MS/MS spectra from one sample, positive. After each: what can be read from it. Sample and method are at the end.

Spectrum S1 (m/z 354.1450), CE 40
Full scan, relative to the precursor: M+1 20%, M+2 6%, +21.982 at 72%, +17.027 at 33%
# BIG PEAKS (50-100%)
130.0652 [C9H8N+],150.0550 [C8H8NO2+],152.0707 [C8H10NO2+],281.1287 [C17H17N2O2+],354.1471 [precursor]
# MID-SIZE PEAKS (15-50%)
105.0339 [C7H5O+],134.0602 [C8H8NO+],137.0598 [C8H9O2+],163.0866 [C9H11N2O+],201.0547 [C12H9O3+],225.0877 [C10H13N2O4+],249.1030 [C16H13N2O+],275.1181 [C18H15N2O+],292.1451 [C18H18N3O+],293.1284 [C18H17N2O2+],300.2318,310.1545 [C18H20N3O2+],318.2434
Interpretation: C19H20N3O4+; most likely C19H19N3O4 as [M+H]+. No structure assigned. Confidence 0.90. RT 328 s.
Chance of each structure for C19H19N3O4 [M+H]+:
  Cc1ncc(CO)c(C2NC(C(=O)O)Cc3c2[nH]c2ccccc32)c1O, p=44%
  Cc1ncc(CO)c(C=NC(Cc2c[nH]c3ccccc23)C(=O)O)c1O, p=5%
  none of these, p=51%

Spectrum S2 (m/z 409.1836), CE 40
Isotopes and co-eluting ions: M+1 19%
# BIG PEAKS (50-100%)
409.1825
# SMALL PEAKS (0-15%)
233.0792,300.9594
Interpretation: Best ion formula, uncertain: C19H30NaO8+. This scan alone may not settle the call. RT 328 s.

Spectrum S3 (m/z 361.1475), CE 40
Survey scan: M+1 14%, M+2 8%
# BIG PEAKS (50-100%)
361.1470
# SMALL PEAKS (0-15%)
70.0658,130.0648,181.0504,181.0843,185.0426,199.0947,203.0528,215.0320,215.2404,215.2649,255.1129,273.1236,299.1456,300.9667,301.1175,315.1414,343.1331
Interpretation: Mass differences fit C6H10O5 to 199.0947, C6H12O6 to 181.0843. Low-mass fragments fit 130.0648 C9H8N+, 70.0658 C4H8N+. RT 328 s.

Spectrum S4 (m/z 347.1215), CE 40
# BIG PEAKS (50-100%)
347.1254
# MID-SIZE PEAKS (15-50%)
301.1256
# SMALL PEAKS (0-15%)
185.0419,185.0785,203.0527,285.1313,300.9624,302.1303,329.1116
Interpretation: Candidate ion formulas, none certain: C13H25NaO7P+, score 0.68. Top candidate: [M+Na]+ of C13H25O7P. The spectrum may be mixed. RT 328 s.

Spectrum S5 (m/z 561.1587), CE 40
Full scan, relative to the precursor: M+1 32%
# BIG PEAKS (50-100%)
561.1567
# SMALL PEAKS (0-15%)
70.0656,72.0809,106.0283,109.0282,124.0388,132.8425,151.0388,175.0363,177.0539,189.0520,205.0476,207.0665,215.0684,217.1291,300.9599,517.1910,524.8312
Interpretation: Low-mass fragments fit 72.0809 C4H10N+, 70.0656 C4H8N+. Often a marker: 70.0656 (proline immonium); isomers are possible. RT 329 s.

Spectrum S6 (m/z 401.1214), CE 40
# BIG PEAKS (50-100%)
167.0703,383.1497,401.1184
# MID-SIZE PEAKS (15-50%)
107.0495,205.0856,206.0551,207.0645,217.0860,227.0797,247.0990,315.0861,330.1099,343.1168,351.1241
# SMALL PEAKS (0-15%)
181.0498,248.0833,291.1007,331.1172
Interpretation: Reads as metal adduct ion. Confidence 0.50. The spectrum may be mixed. RT 329 s.

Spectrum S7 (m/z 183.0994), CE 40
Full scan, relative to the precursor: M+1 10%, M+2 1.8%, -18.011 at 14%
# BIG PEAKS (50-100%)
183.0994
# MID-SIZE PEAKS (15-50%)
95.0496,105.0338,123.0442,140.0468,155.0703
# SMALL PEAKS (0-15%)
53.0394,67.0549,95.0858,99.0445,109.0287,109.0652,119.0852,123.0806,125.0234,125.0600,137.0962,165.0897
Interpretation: Mass differences fit H2O to 165.0897. Low-mass fragments fit 119.0852 C9H11+, 109.0652 C7H9O+, 109.0287 C6H5O2+. RT 329 s.

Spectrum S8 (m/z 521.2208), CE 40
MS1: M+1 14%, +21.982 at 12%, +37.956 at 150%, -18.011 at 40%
# BIG PEAKS (50-100%)
521.2217 [precursor]
# SMALL PEAKS (0-15%)
57.9111,57.9146,85.0286 [C4H5O2+],124.0392,137.0599 [C8H9O2+],151.0391 [C8H7O3+],181.0498 [C9H9O4+],205.0479,300.9730,317.0841 [C11H18NaO9+],343.1696,347.0957 [C12H20NaO10+],365.1064 [C12H22NaO11+],389.1794 [C16H30NaO9+],459.2200 [C20H36NaO10+],475.2155 [C20H36NaO11+],503.2128 [C21H36NaO12+]
Interpretation: C21H38NaO13+; most likely C21H38O13 as [M+Na]+. No structure assigned. Confidence 0.87. RT 329 s.

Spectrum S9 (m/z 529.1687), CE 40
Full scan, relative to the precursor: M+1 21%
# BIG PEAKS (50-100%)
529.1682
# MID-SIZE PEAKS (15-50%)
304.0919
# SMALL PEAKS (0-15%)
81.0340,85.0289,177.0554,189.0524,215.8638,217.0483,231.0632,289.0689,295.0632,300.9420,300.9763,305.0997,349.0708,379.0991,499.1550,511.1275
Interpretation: Low-mass fragments fit 85.0289 C4H5O2+, 81.0340 C5H5O+. RT 329 s.

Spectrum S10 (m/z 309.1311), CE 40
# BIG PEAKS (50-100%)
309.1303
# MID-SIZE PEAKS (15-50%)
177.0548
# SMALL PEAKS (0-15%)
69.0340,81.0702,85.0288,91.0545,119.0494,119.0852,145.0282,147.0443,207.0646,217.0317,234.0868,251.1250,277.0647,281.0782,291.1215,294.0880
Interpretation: Composition C14H22NaO6+; not identified further. This ion alone may not settle the call. The spectrum may be mixed. RT 329 s.

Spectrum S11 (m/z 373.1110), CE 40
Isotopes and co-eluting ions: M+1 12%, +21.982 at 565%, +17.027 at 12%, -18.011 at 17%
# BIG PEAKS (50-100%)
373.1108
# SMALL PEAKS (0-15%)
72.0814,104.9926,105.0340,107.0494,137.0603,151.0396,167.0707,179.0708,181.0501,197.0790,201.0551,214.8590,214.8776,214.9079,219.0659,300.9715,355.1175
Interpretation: Mass differences fit C6H8O6 to 197.0790. Low-mass fragments fit 72.0814 C4H10N+. RT 330 s.

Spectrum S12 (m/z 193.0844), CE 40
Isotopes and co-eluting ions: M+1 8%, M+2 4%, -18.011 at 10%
# BIG PEAKS (50-100%)
91.0546 [C7H7+],193.0853 [precursor]
# MID-SIZE PEAKS (15-50%)
161.0597
# SMALL PEAKS (0-15%)
57.0342 [C3H5O+],105.0702 [C8H9+],109.1018,115.0546,119.0857 [C9H11+],133.0284,133.0648 [C9H9O+],133.1013,137.0598,137.0958,147.0805,163.0750,165.0916,175.0760,175.1119
Interpretation: Best ion formula, uncertain: C9H14NaO3+. This spectrum alone may not be enough to confirm it. Confidence 0.66. RT 330 s.

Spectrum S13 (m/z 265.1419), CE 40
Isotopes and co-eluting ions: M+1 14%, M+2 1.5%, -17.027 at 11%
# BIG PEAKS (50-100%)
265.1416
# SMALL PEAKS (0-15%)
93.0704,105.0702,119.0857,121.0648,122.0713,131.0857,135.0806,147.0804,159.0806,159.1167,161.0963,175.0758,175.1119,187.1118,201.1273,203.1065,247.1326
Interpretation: Mass differences fit H2O to 247.1326, CH2O2 + H2O to 201.1273. Candidate ion formulas, none certain: C15H21O4+, score 0.89. Under C15H21O4+: main product ions: 247.1326 C15H19O3+, 203.1065 C13H15O2+, 201.1273 C14H17O+, 187.1118 C13H15O+, 175.1119 C12H15O+, 175.0758 C11H11O2+, 161.0963 C11H13O+, 159.1167 C12H15+, 159.0806 C11H11O+, 147.0804 C10H11O+, 135.0806 C9H11O+, 131.0857 C10H11+, 121.0648 C8H9O+, 119.0857 C9H11+, 105.0702 C8H9+, 93.0704 C7H9+. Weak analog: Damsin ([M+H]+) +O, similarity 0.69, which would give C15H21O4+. RT 330 s.

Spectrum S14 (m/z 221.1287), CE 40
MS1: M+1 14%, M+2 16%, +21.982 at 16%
# BIG PEAKS (50-100%)
221.1290 [precursor]
# MID-SIZE PEAKS (15-50%)
58.0658 [C3H8N+]
# SMALL PEAKS (0-15%)
74.0606 [C3H8NO+],91.0546,105.0701,119.0858,123.0807,133.0653,146.0602,147.0439,148.0758 [C9H10NO+],160.0758 [C10H10NO+],161.0600 [C10H9O2+],161.1318,175.0754,175.1115,176.0711,193.0849
Interpretation: Tentatively O=c1cccc2n1CC1CC2CN(CO)C1 (C12H16N2O2, [M+H]+). Confidence 0.64. RT 330 s.
Chance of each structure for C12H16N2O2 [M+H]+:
  O=c1cccc2n1CC1CC2CN(CO)C1, p=64%
  none of these, p=36%

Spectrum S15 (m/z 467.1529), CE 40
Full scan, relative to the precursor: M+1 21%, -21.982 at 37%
# BIG PEAKS (50-100%)
467.1518 [precursor]
# MID-SIZE PEAKS (15-50%)
423.1621 [C19H28NaO9+]
# SMALL PEAKS (0-15%)
51.9037,51.9068,70.0656,109.0283,219.0997,300.9768,346.1221,381.1513 [C17H26NaO8+],405.1547 [C19H26NaO8+],423.0957,424.1653
Interpretation: C20H28NaO11+; most likely C20H28O11 as [M+Na]+. No structure assigned. Confidence 0.73. RT 330 s.

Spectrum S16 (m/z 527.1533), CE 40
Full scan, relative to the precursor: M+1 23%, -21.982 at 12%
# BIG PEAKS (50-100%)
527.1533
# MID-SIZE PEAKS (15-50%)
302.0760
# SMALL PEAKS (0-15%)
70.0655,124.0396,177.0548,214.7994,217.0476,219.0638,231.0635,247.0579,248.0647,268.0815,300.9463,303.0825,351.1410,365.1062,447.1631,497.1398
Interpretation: Low-mass fragments fit 70.0655 C4H8N+. RT 330 s.

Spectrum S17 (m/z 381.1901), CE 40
# BIG PEAKS (50-100%)
381.1923 [precursor]
# MID-SIZE PEAKS (15-50%)
271.1696 [C18H23O2+],289.1786,317.1751 [C19H25O4+],345.1701 [C20H25O5+],363.1792
# SMALL PEAKS (0-15%)
81.0706 [C6H9+],95.0857 [C7H11+],105.0703 [C8H9+],109.1018 [C8H13+],119.0858 [C9H11+],177.0550 [C10H9O3+],225.1647 [C17H21+],243.1751 [C17H23O+],253.1589 [C18H21O+],299.1642 [C19H23O3+],300.9459,349.0653
Interpretation: C20H29O7+; most likely C20H28O7 as [M+H]+. No structure assigned. Confidence 0.88. The spectrum may be mixed. RT 330 s.

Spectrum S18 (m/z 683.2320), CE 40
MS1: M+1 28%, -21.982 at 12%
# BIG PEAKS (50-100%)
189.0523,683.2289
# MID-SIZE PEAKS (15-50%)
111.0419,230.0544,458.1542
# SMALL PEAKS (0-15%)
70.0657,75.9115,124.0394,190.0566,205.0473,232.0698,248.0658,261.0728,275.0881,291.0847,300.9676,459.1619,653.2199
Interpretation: Low-mass fragments fit 70.0657 C4H8N+. Candidate ion formulas, none certain: C34H36N4NaO10+, score 0.16. RT 330 s.

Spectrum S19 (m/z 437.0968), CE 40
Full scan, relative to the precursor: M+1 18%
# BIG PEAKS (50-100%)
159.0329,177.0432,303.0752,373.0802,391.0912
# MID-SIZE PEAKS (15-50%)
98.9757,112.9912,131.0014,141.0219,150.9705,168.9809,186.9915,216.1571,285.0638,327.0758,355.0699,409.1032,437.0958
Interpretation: Reads as calcium adduct ion (CaC15H25O12+). Confidence 0.69. RT 330 s.

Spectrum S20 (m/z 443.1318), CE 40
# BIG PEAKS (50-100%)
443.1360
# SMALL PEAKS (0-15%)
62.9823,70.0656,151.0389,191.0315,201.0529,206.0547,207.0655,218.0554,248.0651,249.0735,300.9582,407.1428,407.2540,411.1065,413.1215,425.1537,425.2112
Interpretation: Mass differences fit CH2O to 413.1215, CH4O to 411.1065. Low-mass fragments fit 70.0656 C4H8N+. Often a marker: 70.0656 (proline immonium); isomers are possible. The spectrum may be mixed. RT 330 s.

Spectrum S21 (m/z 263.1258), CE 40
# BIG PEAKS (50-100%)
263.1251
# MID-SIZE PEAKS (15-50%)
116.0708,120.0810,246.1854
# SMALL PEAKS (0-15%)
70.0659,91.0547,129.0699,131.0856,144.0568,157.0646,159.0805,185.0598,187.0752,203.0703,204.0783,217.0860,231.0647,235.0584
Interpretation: Low-mass fragments fit 120.0810 C8H10N+, 116.0708 C5H10NO2+, 91.0547 C7H7+, 70.0659 C4H8N+. Often a marker: 120.0810 (phenylalanine immonium), 91.0547 (benzyl or tropylium), 70.0659 (proline immonium); isomers are possible. The spectrum may be mixed. RT 331 s.

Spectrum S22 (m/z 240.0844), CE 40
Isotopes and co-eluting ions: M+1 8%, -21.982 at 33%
# BIG PEAKS (50-100%)
240.0843 [precursor]
# MID-SIZE PEAKS (15-50%)
196.0945 [C8H15NNaO3+]
# SMALL PEAKS (0-15%)
81.0700,93.0701,95.0856,107.0858,120.0524,127.0001 [C3H4NaO4+],148.0479,154.0842 [C6H13NNaO2+],162.0542,176.1152,181.0500 [C9H9O4+],194.0813,196.1150,208.0686,214.0847,229.0009
Interpretation: C9H15NNaO5+; most likely C9H15NO5 as [M+Na]+. No structure assigned. Likely class: Carboxylic acids and derivatives. Confidence 0.74. RT 331 s.
Chance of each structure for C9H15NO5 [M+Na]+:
  2-[(2-carboxyacetyl)amino]-3-methylpentanoic acid, CCC(C)C(NC(=O)CC(=O)O)C(=O)O (in silico), p=7%
  2-[(2-carboxyacetyl)amino]-4-methylpentanoic acid, CC(C)CC(NC(=O)CC(=O)O)C(=O)O (in silico), p=5%
  none of these, p=88%

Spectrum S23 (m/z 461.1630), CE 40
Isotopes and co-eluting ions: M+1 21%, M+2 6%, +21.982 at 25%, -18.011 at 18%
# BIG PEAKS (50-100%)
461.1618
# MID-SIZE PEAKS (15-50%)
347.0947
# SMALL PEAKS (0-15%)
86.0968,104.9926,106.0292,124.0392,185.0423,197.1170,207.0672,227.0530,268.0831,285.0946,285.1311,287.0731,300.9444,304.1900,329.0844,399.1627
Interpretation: Mass differences fit C6H8O6 to 285.1311. Low-mass fragments fit 86.0968 C5H12N+. RT 331 s.

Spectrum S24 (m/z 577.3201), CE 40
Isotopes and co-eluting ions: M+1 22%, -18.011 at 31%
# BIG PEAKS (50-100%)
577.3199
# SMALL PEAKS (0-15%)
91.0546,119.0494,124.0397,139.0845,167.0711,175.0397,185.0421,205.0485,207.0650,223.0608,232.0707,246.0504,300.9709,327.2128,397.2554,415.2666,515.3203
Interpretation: Mass differences fit C6H10O5 to 415.2666. Low-mass fragments fit 124.0397 C6H6NO2+, 91.0546 C7H7+. Often a marker: 91.0546 (benzyl or tropylium); isomers are possible. RT 331 s.

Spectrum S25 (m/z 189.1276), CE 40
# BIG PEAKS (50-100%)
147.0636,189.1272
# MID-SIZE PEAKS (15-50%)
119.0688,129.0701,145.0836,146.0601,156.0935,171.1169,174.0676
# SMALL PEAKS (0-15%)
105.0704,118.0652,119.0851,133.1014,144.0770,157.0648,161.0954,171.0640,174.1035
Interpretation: Composition C13H17O+; not identified further. This scan alone may not settle the call. The spectrum may be mixed. RT 331 s.

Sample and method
Organism: Triticum aestivum
Instrument: Thermo Q Exactive HF-X Orbitrap
Sample: extract: 80% methanol; material: grain; method: positive polarity, C18; strain: Zhengmai 7698; chromatography: Reversed phase; Thermo Hypersil GOLD C18 (100 x 2.1mm, 1.9um); sample source: wheat grains
Data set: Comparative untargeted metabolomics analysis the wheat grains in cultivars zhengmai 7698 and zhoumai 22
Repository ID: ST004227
